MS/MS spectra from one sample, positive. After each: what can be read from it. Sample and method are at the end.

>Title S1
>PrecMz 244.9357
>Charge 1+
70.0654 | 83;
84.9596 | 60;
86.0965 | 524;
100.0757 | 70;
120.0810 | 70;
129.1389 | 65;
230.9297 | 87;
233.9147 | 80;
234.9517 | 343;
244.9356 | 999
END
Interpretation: Reads as inorganic or metal-containing ion. A better scan would help confirm this. Estimated probability 0.78. Elutes at 0.2 min.

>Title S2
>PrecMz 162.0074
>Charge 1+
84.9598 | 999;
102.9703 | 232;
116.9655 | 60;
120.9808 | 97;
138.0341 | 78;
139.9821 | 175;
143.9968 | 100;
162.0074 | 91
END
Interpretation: Reads as metal adduct ion. Estimated probability 0.64. Elutes at 0.2 min.

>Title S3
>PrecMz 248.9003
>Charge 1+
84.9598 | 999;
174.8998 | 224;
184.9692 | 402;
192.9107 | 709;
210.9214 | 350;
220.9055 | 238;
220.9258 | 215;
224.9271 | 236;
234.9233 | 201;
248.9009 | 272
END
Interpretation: Reads as inorganic or metal-containing ion. Estimated probability 0.80. Elutes at 0.2 min.

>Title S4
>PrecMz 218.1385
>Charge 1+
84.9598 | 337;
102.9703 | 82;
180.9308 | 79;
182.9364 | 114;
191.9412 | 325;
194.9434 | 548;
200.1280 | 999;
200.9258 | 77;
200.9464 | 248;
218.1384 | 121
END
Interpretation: Tentative composition C10H20NO4+. Elutes at 0.2 min.

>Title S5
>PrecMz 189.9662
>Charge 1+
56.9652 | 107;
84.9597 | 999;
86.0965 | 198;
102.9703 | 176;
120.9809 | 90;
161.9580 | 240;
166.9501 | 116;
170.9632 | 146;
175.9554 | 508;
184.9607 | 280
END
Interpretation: Reads as inorganic or metal-containing ion. Estimated probability 0.80. Elutes at 0.2 min.

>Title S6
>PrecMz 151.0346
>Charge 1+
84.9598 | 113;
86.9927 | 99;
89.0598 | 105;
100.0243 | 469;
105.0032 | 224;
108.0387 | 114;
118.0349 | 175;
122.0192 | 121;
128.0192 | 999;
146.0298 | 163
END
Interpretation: Likely magnesium adduct ion: MgC5H7N2O2+. A better scan would help confirm this. Estimated probability 0.77. Elutes at 0.2 min.

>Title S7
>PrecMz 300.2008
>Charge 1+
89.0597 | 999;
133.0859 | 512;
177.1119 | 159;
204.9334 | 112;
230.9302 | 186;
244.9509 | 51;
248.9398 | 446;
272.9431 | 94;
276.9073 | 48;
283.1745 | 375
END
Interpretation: Fragments: 283.1745 C12H27O7+, 89.0597 C4H9O2+. Likely Hexaethylene glycol, OCCOCCOCCOCCOCCOCCO (C12H26O7, [M+NH4]+). Estimated probability 0.83. Elutes at 0.2 min.
Ranked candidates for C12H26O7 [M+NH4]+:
  Hexaethylene glycol, OCCOCCOCCOCCOCCOCCO: 0.83
  something else: 0.17

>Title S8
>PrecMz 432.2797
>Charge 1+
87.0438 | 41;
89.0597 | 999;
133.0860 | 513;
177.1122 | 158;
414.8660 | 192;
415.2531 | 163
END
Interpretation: Fragments: 415.2531 C18H39O10+, 177.1122 C8H17O4+, 89.0597 C4H9O2+, 87.0438 C4H7O2+. Likely Nonaethylene glycol, OCCOCCOCCOCCOCCOCCOCCOCCOCCO (C18H38O10, [M+NH4]+). Likely class: Organooxygen compounds. Estimated probability 0.87. Elutes at 0.2 min.
Ranked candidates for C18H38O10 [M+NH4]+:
  Nonaethylene glycol, OCCOCCOCCOCCOCCOCCOCCOCCOCCO: 0.87
  something else: 0.13

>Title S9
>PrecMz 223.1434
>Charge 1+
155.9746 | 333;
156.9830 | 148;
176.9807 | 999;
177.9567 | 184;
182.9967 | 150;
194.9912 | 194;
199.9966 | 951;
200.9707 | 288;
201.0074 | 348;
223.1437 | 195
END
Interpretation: Tentative composition C12H19N2O2+. A better scan would help confirm this. Much of the strong signal is not assigned to this ion. Elutes at 0.2 min.

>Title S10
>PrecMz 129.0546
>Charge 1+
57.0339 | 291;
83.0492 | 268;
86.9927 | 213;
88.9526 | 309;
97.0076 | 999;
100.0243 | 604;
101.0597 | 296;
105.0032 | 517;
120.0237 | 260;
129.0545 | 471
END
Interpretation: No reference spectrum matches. Formula: undetermined. Losses from the precursor: CO to 101.0597, CH2O2 to 83.0492. Small ions: 57.0339 C3H5O+. Elutes at 0.2 min.

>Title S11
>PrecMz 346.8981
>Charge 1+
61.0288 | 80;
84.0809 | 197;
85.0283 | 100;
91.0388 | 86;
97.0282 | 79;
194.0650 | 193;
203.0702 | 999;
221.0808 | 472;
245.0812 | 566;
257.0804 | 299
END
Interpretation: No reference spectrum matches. Formula: undetermined. Small ions: 91.0388 C3H7O3+, 85.0283 C4H5O2+, 84.0809 C5H10N+. Often a marker: 84.0809 (lysine or pipecolate immonium); isomers are possible. Elutes at 0.2 min.

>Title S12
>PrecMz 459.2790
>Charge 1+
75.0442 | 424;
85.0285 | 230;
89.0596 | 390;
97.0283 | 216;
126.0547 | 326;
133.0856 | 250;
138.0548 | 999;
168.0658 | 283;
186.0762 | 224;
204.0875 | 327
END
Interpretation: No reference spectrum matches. Formula: undetermined. Small ions: 168.0658 C8H10NO3+, 89.0596 C4H9O2+, 75.0442 C3H7O2+. Often a marker: 89.0596 (polyethylene glycol unit); isomers are possible. Elutes at 0.2 min.

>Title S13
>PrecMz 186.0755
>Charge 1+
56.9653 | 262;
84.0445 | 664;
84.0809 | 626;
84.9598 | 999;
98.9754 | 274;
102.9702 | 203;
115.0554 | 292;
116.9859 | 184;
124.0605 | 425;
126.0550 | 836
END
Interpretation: Main product ions: 126.0550 C6H8NO2+, 84.0809 C5H10N+, 84.0445 C4H6NO+. Tentative composition C8H12NO4+. Elutes at 0.2 min.

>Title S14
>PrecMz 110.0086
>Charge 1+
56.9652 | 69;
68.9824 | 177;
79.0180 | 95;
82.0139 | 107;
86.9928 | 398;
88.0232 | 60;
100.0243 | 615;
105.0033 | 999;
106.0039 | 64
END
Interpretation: Likely magnesium adduct ion: MgC3H4NO2+. Estimated probability 0.97. Elutes at 0.2 min.

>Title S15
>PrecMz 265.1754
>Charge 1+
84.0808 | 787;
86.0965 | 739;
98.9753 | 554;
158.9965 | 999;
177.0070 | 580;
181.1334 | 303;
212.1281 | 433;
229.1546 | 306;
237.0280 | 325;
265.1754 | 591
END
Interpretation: Ion formula C11H25N2O5+; adduct and structure open. A better scan would help confirm this. Elutes at 0.3 min.

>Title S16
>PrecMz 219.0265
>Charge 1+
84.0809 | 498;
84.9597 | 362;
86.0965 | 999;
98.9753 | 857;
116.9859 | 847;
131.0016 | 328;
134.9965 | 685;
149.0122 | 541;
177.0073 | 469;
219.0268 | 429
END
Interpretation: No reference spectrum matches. Formula: undetermined. Elutes at 0.3 min.

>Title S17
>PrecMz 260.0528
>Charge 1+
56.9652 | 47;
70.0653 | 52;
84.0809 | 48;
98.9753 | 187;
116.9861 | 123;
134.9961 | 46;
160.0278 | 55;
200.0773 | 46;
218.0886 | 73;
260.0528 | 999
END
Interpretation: Reads as inorganic or metal-containing ion. A better scan would help confirm this. Estimated probability 0.78. Elutes at 0.3 min.

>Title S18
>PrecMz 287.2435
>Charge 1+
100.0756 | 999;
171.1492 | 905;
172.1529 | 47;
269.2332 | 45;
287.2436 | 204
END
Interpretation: Fragments: 269.2332 C14H29N4O+, 171.1492 C9H19N2O+, 100.0756 C5H10NO+. Likely N1,N12-Diacetylspermine, CC(=O)NCCCNCCCCNCCCNC(C)=O (C14H30N4O2, [M+H]+). Likely class: Carboximidic acids and derivatives. Estimated probability 0.72. Elutes at 0.3 min.
Ranked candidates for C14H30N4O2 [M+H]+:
  N1,N12-Diacetylspermine, CC(=O)NCCCNCCCCNCCCNC(C)=O: 0.72
  something else: 0.28

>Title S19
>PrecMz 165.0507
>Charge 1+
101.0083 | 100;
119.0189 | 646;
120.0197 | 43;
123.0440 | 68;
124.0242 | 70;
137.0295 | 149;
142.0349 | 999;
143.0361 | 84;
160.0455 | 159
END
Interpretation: Likely magnesium adduct ion: MgC6H9N2O2+. Estimated probability 0.94. Elutes at 0.3 min.

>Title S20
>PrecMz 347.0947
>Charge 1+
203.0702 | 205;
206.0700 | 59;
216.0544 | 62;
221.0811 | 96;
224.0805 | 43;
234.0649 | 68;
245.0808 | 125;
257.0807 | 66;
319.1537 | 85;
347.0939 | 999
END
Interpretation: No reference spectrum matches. Formula: undetermined. Elutes at 0.3 min.

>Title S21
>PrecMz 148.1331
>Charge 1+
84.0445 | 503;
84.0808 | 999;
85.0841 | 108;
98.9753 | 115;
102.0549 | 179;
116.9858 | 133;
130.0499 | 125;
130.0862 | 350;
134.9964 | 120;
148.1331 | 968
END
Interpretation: Ion formula C7H18NO2+; adduct and structure open. Elutes at 0.3 min.

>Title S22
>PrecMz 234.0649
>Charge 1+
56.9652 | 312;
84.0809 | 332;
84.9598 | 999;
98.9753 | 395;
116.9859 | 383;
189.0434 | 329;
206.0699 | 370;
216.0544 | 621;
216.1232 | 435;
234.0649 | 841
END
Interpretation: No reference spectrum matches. Formula: undetermined. Losses from the precursor: H2O to 216.0544, CO to 206.0699, CH3NO to 189.0434. Small ions: 84.0809 C5H10N+. Often a marker: 84.0809 (lysine or pipecolate immonium); isomers are possible. Elutes at 0.3 min.

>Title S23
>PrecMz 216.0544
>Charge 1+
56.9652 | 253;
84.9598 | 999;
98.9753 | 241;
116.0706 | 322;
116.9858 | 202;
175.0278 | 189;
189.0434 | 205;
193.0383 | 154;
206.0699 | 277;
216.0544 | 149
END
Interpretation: Likely calcium adduct ion: CaC7H14NO4+. Estimated probability 0.71. Elutes at 0.3 min.

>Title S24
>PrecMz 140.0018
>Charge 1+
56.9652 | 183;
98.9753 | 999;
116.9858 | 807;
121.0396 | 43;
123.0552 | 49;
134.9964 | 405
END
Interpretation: Reads as inorganic or metal-containing ion. Estimated probability 0.80. Elutes at 0.3 min.

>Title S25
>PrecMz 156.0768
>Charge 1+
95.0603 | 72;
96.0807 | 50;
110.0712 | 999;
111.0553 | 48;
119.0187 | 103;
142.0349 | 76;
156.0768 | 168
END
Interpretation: Fragments: 110.0712 C5H8N3+, 95.0603 C5H7N2+. Tentatively histidine, NC(Cc1c[nH]cn1)C(=O)O (C6H9N3O2, [M+H]+). Likely class: Carboxylic acids and derivatives. Estimated probability 0.56. Elutes at 0.3 min.
Ranked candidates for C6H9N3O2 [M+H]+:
  histidine, NC(Cc1c[nH]cn1)C(=O)O: 0.56
  [2-amino-2-(1H-imidazol-5-yl)ethyl] formate, NC(COC=O)c1cnc[nH]1: 0.07
  something else: 0.37

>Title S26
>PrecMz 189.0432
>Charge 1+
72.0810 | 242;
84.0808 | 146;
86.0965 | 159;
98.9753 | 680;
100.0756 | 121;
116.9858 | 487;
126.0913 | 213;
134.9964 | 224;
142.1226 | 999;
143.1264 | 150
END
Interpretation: Likely calcium adduct ion: CaC6H13O4+. Estimated probability 0.53. Elutes at 0.3 min.

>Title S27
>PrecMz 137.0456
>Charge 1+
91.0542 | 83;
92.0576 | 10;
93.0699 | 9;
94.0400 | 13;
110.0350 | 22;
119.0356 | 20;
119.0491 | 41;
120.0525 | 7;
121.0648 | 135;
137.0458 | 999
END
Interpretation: Ion formula C5H5N4O+; adduct and structure open. Elutes at 0.4 min.

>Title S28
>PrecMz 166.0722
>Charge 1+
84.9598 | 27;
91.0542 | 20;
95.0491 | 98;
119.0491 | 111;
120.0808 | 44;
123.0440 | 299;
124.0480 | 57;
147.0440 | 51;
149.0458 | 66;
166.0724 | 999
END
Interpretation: Tentative composition C6H8N5O+. Elutes at 0.4 min.

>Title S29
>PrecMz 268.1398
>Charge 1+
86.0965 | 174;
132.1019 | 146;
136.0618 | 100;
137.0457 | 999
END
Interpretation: Assigned ions: 137.0457 C5H5N4O+, 132.1019 C6H14NO2+, 86.0965 C5H12N+. C11H18N5O3+; most likely C11H17N5O3 as [M+H]+. No structure assigned. Likely class: Carboxylic acids and derivatives. Estimated probability 0.90. Elutes at 0.4 min.

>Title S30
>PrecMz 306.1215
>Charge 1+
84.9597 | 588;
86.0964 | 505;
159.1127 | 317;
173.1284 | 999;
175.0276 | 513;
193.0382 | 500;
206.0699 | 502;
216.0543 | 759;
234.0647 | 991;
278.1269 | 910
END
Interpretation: Likely calcium adduct ion: CaC11H24NO6+. Estimated probability 0.57. Elutes at 0.4 min.

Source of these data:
Organism: Homo sapiens
Acquired on: Q Exactive
Study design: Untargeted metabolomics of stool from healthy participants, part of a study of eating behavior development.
Extract: ethanol-water (9:1)
Material: stool
Clinical group: healthy
Method: C18 RP-UHPLC, Q Exactive, positive mode
Project: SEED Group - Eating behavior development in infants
